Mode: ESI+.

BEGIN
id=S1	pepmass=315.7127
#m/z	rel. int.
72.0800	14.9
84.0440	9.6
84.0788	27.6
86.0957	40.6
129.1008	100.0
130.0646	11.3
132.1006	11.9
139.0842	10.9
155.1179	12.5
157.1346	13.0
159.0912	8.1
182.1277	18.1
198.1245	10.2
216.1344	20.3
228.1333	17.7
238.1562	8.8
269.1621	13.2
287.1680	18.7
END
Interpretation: Small ions: 86.0957 C5H12N+, 84.0440 C4H6NO+, 72.0800 C4H10N+. Possible markers: 86.0957 (leucine or isoleucine immonium). No confident formula. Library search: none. Retention 2.9 min.

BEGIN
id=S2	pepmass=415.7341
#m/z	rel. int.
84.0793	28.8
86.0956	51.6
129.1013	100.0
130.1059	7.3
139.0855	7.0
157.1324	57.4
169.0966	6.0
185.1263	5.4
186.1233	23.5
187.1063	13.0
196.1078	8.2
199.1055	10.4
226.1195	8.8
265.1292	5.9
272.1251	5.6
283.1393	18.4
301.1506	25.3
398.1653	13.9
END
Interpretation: Small ions: 86.0956 C5H12N+, 84.0793 C5H10N+. Possible markers: 86.0956 (leucine or isoleucine immonium), 84.0793 (lysine or pipecolate immonium). No confident formula. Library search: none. Retention 3.0 min.

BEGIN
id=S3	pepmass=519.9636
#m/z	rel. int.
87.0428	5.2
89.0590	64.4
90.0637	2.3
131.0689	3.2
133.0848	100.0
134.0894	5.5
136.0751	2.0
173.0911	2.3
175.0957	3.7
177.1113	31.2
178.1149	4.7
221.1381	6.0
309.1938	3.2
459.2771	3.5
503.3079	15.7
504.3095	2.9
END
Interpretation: Small ions: 89.0590 C4H9O2+, 87.0428 C4H7O2+. Possible markers: 89.0590 (polyethylene glycol unit). No confident formula. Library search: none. Retention 3.2 min.

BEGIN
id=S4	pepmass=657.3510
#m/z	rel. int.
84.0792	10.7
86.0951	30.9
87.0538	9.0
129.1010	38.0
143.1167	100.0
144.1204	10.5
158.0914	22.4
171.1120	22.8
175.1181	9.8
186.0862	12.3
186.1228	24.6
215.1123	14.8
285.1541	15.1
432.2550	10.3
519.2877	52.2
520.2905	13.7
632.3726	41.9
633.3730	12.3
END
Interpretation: Small ions: 87.0538 C3H7N2O+, 86.0951 C5H12N+, 84.0792 C5H10N+. Possible markers: 86.0951 (leucine or isoleucine immonium). No confident formula. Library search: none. Retention 3.3 min.

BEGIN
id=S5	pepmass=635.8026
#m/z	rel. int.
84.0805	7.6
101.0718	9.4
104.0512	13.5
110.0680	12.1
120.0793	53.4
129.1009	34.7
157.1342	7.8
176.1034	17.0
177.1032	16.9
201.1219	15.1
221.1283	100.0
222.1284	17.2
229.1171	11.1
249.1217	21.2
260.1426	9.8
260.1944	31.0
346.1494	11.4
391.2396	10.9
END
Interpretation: Small ions: 120.0793 C8H10N+, 84.0805 C5H10N+. Possible markers: 120.0793 (phenylalanine immonium). No confident formula. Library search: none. Retention 3.4 min.

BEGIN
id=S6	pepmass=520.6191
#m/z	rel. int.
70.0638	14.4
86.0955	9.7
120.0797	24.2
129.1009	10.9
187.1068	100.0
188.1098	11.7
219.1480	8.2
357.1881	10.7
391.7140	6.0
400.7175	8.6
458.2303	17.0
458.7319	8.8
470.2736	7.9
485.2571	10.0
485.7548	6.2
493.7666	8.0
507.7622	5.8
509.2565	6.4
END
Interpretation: Small ions: 120.0797 C8H10N+, 86.0955 C5H12N+, 70.0638 C4H8N+. Possible markers: 120.0797 (phenylalanine immonium). No confident formula. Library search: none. Retention 3.5 min.

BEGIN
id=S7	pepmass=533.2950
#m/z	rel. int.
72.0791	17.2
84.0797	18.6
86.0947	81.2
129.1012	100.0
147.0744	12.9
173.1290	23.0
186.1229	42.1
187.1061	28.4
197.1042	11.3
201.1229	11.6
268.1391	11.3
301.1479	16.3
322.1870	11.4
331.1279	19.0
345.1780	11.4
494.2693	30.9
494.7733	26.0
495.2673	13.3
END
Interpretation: Small ions: 147.0744 C5H11N2O3+, 84.0797 C5H10N+. Possible markers: 84.0797 (lysine or pipecolate immonium). No confident formula. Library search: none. Retention 3.9 min.

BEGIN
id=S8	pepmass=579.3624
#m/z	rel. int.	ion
184.8903	2.0
233.1918	1.9	C13H29OS+
451.2405	1.7	C30H36NaS+
579.3618	100.0	C38H52NaOS+ precursor
END
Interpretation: Ion formula probably C38H52NaOS+. Confidence 0.54. Retention 8.9 min.

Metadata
Organism: Homo sapiens
Mass spectrometer: maXis
Preparation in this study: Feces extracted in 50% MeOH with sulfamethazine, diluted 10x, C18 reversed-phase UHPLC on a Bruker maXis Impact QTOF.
Treatment: no buffer
Clinical group: HIV infection with opioid and methamphetamine addiction
Method: C18 RP-UHPLC, Bruker maXis Impact
Material: feces
Extract: 50% methanol
Title: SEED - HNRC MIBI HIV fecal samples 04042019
Tags: CMI, SEED, HIV, fecal, Human
Accession: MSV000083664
